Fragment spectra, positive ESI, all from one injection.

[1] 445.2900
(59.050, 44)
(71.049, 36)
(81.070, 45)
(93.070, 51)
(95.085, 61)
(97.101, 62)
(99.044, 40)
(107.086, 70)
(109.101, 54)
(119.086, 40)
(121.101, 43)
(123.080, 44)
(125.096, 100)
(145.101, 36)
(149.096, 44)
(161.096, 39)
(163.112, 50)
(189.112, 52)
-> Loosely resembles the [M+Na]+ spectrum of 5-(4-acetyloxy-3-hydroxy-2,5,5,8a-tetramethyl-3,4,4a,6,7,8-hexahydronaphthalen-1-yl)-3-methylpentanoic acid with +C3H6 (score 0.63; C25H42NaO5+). By mass alone: 163.112 C11H15O+, 145.101 C11H13+, 119.086 C9H11+, 109.101 C8H13+, 107.086 C8H11+, 99.044 C5H7O2+, 97.101 C7H13+, 95.085 C7H11+, 93.070 C7H9+, 81.070 C6H9+, 71.049 C4H7O+, 59.050 C3H7O+. It comes off at 297 s.

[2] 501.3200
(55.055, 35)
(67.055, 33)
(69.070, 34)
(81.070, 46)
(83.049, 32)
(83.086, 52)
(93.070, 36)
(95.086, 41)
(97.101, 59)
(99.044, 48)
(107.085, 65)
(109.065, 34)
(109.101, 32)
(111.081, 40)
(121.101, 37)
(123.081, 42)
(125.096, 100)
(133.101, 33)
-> Best ion formula, uncertain: C30H45O6+. Estimated probability 0.86. It comes off at 296 s.
Peak assignments: 55.055 = C4H7+; 67.055 = C5H7+; 69.070 = C5H9+; 81.070 = C6H9+; 83.049 = C5H7O+; 83.086 = C6H11+; 93.070 = C7H9+; 95.086 = C7H11+; 97.101 = C7H13+; 99.044 = C5H7O2+; 107.085 = C8H11+; 109.065 = C7H9O+; 109.101 = C8H13+; 111.081 = C7H11O+

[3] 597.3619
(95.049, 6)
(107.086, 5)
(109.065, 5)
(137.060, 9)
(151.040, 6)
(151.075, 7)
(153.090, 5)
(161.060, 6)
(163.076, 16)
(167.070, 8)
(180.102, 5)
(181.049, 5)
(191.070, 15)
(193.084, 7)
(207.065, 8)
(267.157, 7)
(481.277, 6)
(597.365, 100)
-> By mass alone: 109.065 C7H9O+, 107.086 C8H11+, 95.049 C6H7O+. It comes off at 217 s.

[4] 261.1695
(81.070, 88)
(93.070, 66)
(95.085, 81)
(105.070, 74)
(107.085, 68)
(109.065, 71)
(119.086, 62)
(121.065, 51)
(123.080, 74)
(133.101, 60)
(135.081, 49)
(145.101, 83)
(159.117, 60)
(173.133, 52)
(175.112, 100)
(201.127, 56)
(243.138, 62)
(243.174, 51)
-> Ion C13H25O5+, likely [M+H]+ of C13H24O5; structure open. Estimated probability 0.82. It comes off at 258 s.
Peak assignments: 81.070 = C6H9+; 93.070 = C7H9+; 95.085 = C7H11+; 105.070 = C8H9+; 107.085 = C8H11+; 109.065 = C7H9O+; 119.086 = C9H11+; 121.065 = C8H9O+; 145.101 = C11H13+; 159.117 = C12H15+; 175.112 = C12H15O+

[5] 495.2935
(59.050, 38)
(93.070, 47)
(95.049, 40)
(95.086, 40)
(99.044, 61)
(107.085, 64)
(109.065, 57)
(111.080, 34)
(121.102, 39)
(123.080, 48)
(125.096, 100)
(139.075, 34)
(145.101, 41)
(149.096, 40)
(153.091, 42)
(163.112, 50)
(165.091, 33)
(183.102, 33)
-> Candidate ion formulas, none certain: C27H43O8+, score 0.41. By mass alone: 163.112 C11H15O+, 145.101 C11H13+, 111.080 C7H11O+, 109.065 C7H9O+, 107.085 C8H11+, 99.044 C5H7O2+, 95.086 C7H11+, 95.049 C6H7O+, 93.070 C7H9+, 59.050 C3H7O+. It comes off at 251 s.

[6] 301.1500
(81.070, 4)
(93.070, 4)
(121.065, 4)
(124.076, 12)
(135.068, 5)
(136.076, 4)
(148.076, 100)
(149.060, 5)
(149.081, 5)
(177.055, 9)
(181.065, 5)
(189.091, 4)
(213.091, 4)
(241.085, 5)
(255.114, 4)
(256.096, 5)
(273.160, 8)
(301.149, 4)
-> Candidate ion formulas, none certain: C12H21N4O5+, score 0.76. The first would be C12H20N4O5 as [M+H]+. Assuming C12H21N4O5+: fragments: 177.055 C10H9O3+, 149.060 C9H9O2+, 148.076 C9H10NO+, 136.076 C8H10NO+, 124.076 C7H10NO+. It comes off at 217 s.

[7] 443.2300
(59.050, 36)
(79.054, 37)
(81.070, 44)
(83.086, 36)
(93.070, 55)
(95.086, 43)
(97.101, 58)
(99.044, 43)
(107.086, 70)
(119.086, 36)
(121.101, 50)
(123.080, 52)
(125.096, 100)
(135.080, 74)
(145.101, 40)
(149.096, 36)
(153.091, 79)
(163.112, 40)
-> Candidate ion formulas, none certain: C26H32N2NaO3+, score 0.09. By mass alone: 163.112 C11H15O+, 145.101 C11H13+, 119.086 C9H11+, 107.086 C8H11+, 99.044 C5H7O2+, 97.101 C7H13+, 95.086 C7H11+, 93.070 C7H9+, 83.086 C6H11+, 81.070 C6H9+, 79.054 C6H7+, 59.050 C3H7O+. It comes off at 250 s.

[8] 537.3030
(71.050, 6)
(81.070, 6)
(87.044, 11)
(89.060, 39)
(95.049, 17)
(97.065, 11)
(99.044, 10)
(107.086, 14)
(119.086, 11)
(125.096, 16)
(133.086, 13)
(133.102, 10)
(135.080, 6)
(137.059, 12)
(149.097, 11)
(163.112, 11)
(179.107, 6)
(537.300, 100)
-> Candidate ion formulas, none certain: C29H45O9+, score 0.22. By mass alone: 163.112 C11H15O+, 119.086 C9H11+, 107.086 C8H11+, 99.044 C5H7O2+, 97.065 C6H9O+, 95.049 C6H7O+, 89.060 C4H9O2+, 87.044 C4H7O2+, 81.070 C6H9+, 71.050 C4H7O+. It comes off at 222 s.

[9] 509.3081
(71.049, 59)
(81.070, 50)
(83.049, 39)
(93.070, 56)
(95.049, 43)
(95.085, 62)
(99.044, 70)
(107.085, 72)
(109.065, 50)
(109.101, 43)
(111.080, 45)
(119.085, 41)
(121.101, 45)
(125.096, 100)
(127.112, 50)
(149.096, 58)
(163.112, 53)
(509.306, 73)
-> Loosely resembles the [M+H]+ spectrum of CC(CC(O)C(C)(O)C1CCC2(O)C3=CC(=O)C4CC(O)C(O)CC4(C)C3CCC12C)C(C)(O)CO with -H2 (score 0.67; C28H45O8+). Candidate ion formulas, none certain: C32H45O3S+, score 0.25; C28H45O8+, score 0.14; C26H46NaO8+, score 0.09. By mass alone: 163.112 C11H15O+, 127.112 C8H15O+, 119.085 C9H11+, 111.080 C7H11O+, 109.101 C8H13+, 109.065 C7H9O+, 107.085 C8H11+, 99.044 C5H7O2+, 95.085 C7H11+, 93.070 C7H9+, 83.049 C5H7O+, 81.070 C6H9+, 71.049 C4H7O+. It comes off at 295 s.

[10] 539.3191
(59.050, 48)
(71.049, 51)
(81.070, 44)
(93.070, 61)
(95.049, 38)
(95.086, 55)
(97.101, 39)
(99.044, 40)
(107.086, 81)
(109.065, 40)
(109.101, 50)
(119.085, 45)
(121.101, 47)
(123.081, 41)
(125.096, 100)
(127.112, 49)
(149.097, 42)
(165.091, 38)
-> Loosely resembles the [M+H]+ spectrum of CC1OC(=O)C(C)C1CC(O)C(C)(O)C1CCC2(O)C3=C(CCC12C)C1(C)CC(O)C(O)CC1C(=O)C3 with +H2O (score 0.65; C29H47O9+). Candidate ion formulas, none certain: C29H47O9+, score 0.29. By mass alone: 127.112 C8H15O+, 119.085 C9H11+, 109.101 C8H13+, 109.065 C7H9O+, 107.086 C8H11+, 99.044 C5H7O2+, 97.101 C7H13+, 95.086 C7H11+, 95.049 C6H7O+, 93.070 C7H9+, 81.070 C6H9+, 71.049 C4H7O+, 59.050 C3H7O+. It comes off at 281 s.

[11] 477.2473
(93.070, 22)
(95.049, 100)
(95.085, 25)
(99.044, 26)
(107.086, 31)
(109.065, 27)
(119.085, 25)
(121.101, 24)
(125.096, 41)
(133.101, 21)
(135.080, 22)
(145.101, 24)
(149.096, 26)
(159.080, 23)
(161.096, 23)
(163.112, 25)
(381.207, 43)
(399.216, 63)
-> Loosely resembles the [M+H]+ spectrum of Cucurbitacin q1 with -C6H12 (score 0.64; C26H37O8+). Candidate ion formulas, none certain: C26H37O8+, score 0.81. Assuming C26H37O8+: assigned ions: 399.216 C24H31O5+, 381.207 C24H29O4+, 163.112 C11H15O+, 161.096 C11H13O+, 159.080 C11H11O+, 145.101 C11H13+, 119.085 C9H11+, 109.065 C7H9O+, 107.086 C8H11+, 99.044 C5H7O2+, 95.085 C7H11+, 95.049 C6H7O+, 93.070 C7H9+. It comes off at 241 s.

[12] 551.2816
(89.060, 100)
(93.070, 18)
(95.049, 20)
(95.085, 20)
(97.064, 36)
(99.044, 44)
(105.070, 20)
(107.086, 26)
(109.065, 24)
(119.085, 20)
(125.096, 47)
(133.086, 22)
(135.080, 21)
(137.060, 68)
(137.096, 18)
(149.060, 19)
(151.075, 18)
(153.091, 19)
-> Candidate ion formulas, none certain: C27H44NaO10+, score 0.27. By mass alone: 137.096 C9H13O+, 119.085 C9H11+, 109.065 C7H9O+, 107.086 C8H11+, 105.070 C8H9+, 99.044 C5H7O2+, 95.085 C7H11+, 95.049 C6H7O+, 93.070 C7H9+, 89.060 C4H9O2+. It comes off at 223 s.

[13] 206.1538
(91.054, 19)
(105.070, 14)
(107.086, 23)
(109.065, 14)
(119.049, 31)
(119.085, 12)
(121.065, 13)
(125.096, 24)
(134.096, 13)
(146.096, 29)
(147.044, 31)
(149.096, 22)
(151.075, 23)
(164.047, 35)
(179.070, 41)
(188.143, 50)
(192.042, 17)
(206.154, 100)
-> Best ion formula, uncertain: C13H20NO+. Estimated probability 0.76. It comes off at 255 s.
Peak assignments: 91.054 = C7H7+; 105.070 = C8H9+; 107.086 = C8H11+; 109.065 = C7H9O+; 119.049 = C8H7O+; 119.085 = C9H11+; 121.065 = C8H9O+; 134.096 = C9H12N+; 146.096 = C10H12N+; 188.143 = C13H18N+; 206.154 = C13H20NO+ (precursor)

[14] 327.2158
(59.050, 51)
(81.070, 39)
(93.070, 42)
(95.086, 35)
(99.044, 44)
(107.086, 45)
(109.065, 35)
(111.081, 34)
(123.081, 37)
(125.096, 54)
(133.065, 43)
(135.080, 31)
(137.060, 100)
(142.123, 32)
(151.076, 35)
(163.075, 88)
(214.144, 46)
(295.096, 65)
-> Ion C18H31O5+, likely [M+H]+ of C18H30O5; structure open. Estimated probability 0.89. It comes off at 212 s.
Peak assignments: 59.050 = C3H7O+; 81.070 = C6H9+; 93.070 = C7H9+; 95.086 = C7H11+; 99.044 = C5H7O2+; 107.086 = C8H11+; 109.065 = C7H9O+; 111.081 = C7H11O+; 133.065 = C9H9O+; 137.060 = C8H9O2+; 151.076 = C9H11O2+; 163.075 = C10H11O2+

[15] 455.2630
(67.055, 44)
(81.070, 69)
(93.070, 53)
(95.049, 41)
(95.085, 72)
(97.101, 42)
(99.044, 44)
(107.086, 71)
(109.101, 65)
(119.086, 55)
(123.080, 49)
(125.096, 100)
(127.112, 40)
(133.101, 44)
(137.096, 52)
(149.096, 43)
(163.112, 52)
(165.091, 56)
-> Best ion formula, uncertain: C24H39O8+. This spectrum alone may not be enough to confirm it. Estimated probability 0.55. It comes off at 286 s.
Peak assignments: 67.055 = C5H7+; 81.070 = C6H9+; 93.070 = C7H9+; 95.049 = C6H7O+; 95.085 = C7H11+; 97.101 = C7H13+; 99.044 = C5H7O2+; 107.086 = C8H11+; 109.101 = C8H13+; 119.086 = C9H11+; 127.112 = C8H15O+; 137.096 = C9H13O+; 163.112 = C11H15O+; 165.091 = C10H13O2+

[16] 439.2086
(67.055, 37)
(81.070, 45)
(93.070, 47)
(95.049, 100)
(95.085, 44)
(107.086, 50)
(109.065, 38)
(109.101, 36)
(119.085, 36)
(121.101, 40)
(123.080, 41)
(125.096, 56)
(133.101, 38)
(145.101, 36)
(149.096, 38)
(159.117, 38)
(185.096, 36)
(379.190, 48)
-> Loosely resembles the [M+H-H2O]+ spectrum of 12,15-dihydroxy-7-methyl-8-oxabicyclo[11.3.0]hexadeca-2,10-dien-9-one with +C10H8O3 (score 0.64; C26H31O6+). Candidate ion formulas, none certain: C24H32NaO6+, score 0.55; C21H31N2O8+, score 0.10. The first would be C24H32O6 as [M+Na]+. Assuming C24H32NaO6+: peaks explained: 379.190 C24H27O4+, 185.096 C13H13O+, 159.117 C12H15+, 145.101 C11H13+, 119.085 C9H11+, 109.101 C8H13+, 109.065 C7H9O+, 107.086 C8H11+, 95.085 C7H11+, 95.049 C6H7O+, 93.070 C7H9+, 81.070 C6H9+, 67.055 C5H7+. It comes off at 275 s.

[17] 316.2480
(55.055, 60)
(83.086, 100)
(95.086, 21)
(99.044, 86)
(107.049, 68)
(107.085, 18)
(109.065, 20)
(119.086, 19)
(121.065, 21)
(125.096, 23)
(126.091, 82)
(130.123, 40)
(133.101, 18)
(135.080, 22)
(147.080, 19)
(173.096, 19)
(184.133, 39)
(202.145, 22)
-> Best ion formula, uncertain: C17H34NO4+. Estimated probability 0.61. It comes off at 229 s.
Peak assignments: 55.055 = C4H7+; 83.086 = C6H11+; 95.086 = C7H11+; 99.044 = C5H7O2+; 107.049 = C7H7O+; 107.085 = C8H11+; 109.065 = C7H9O+; 119.086 = C9H11+; 121.065 = C8H9O+; 126.091 = C7H12NO+; 130.123 = C7H16NO+; 147.080 = C10H11O+; 173.096 = C12H13O+; 184.133 = C10H18NO2+; 202.145 = C10H20NO3+

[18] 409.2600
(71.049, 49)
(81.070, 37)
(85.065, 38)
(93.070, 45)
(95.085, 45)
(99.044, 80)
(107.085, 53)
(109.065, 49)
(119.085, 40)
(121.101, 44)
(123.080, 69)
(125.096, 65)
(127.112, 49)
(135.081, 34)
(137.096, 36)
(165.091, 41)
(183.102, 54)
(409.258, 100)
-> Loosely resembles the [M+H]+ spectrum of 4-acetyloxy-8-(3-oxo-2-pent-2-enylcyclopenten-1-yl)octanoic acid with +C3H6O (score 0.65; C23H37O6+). Candidate ion formulas, none certain: C20H41O6S+, score 0.32. By mass alone: 127.112 C8H15O+, 119.085 C9H11+, 109.065 C7H9O+, 107.085 C8H11+, 99.044 C5H7O2+, 95.085 C7H11+, 93.070 C7H9+, 85.065 C5H9O+, 81.070 C6H9+, 71.049 C4H7O+. It comes off at 271 s.

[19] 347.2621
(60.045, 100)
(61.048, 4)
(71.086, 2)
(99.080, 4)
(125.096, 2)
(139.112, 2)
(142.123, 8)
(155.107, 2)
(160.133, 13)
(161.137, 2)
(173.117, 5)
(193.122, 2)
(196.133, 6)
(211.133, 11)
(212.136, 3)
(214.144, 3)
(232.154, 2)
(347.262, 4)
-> By mass alone: 142.123 C8H16NO+, 60.045 C2H6NO+. It comes off at 223 s.

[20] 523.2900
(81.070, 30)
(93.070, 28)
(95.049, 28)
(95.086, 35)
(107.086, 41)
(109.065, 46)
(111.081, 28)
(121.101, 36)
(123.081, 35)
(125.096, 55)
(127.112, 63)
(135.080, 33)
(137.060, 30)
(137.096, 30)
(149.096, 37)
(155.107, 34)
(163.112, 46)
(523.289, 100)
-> Candidate ion formulas, none certain: C28H43O9+, score 0.85. Assuming C28H43O9+: peaks explained: 163.112 C11H15O+, 155.107 C9H15O2+, 137.096 C9H13O+, 137.060 C8H9O2+, 127.112 C8H15O+, 111.081 C7H11O+, 109.065 C7H9O+, 107.086 C8H11+, 95.086 C7H11+, 95.049 C6H7O+, 93.070 C7H9+, 81.070 C6H9+. It comes off at 242 s.

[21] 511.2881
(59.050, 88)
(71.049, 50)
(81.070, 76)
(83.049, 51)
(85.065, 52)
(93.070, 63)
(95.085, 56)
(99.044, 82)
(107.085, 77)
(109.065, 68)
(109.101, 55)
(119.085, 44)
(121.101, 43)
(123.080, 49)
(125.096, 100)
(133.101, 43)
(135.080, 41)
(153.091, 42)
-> Candidate ion formulas, none certain: C27H43O9+, score 0.31. By mass alone: 119.085 C9H11+, 109.101 C8H13+, 109.065 C7H9O+, 107.085 C8H11+, 99.044 C5H7O2+, 95.085 C7H11+, 93.070 C7H9+, 85.065 C5H9O+, 83.049 C5H7O+, 81.070 C6H9+, 71.049 C4H7O+, 59.050 C3H7O+. It comes off at 294 s.

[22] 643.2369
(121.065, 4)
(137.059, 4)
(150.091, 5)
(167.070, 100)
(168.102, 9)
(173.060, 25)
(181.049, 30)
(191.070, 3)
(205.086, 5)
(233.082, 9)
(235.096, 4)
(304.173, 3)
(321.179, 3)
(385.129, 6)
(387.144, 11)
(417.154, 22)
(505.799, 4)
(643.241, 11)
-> Ion C33H39O13+, likely [M+H]+ of C33H38O13; structure open. Estimated probability 0.89. It comes off at 218 s.
Peak assignments: 137.059 = C8H9O2+; 167.070 = C9H11O3+; 173.060 = C11H9O2+; 181.049 = C9H9O4+; 205.086 = C12H13O3+; 235.096 = C13H15O4+; 385.129 = C21H21O7+; 387.144 = C21H23O7+; 417.154 = C22H25O8+; 643.241 = C33H39O13+ (precursor)

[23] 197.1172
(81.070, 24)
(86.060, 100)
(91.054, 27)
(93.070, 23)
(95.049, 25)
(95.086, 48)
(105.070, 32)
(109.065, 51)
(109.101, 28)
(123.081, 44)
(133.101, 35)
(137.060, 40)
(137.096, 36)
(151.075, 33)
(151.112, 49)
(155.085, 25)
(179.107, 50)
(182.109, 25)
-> Composition C11H17O3+; not identified further. Estimated probability 0.99. It comes off at 232 s.
Peak assignments: 81.070 = C6H9+; 91.054 = C7H7+; 93.070 = C7H9+; 95.049 = C6H7O+; 95.086 = C7H11+; 105.070 = C8H9+; 109.065 = C7H9O+; 109.101 = C8H13+; 137.060 = C8H9O2+; 137.096 = C9H13O+; 151.075 = C9H11O2+; 151.112 = C10H15O+; 179.107 = C11H15O2+

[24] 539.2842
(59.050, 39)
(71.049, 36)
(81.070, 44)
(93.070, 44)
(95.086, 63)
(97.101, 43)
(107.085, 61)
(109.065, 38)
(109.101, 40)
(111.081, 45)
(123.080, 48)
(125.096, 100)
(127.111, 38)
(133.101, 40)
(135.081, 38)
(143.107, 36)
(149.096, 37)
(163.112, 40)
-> Best ion formula, uncertain: C28H43O10+. Estimated probability 0.77. It comes off at 294 s.
Peak assignments: 59.050 = C3H7O+; 71.049 = C4H7O+; 81.070 = C6H9+; 93.070 = C7H9+; 95.086 = C7H11+; 97.101 = C7H13+; 107.085 = C8H11+; 109.065 = C7H9O+; 109.101 = C8H13+; 111.081 = C7H11O+; 127.111 = C8H15O+; 143.107 = C8H15O2+; 163.112 = C11H15O+

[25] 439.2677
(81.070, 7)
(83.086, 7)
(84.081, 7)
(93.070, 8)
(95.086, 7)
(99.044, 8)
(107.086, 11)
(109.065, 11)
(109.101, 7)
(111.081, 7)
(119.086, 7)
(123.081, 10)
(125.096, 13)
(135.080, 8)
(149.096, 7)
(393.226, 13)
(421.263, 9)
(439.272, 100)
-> Neutral losses: C2H6O to 393.226. By mass alone: 119.086 C9H11+, 111.081 C7H11O+, 109.101 C8H13+, 109.065 C7H9O+, 107.086 C8H11+, 99.044 C5H7O2+, 95.086 C7H11+, 93.070 C7H9+, 84.081 C5H10N+, 83.086 C6H11+, 81.070 C6H9+. It comes off at 234 s.

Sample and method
Organism or sample type: Homo sapiens
MS platform: Q Exactive
Sample: extract: ethanol-water (9:1); treatment: sleep restriction/sleep loss; time: visit 1; material: stool; method: C18 reverse phase, positive mode, Q Exactive
Title: ONR Primary - Stool
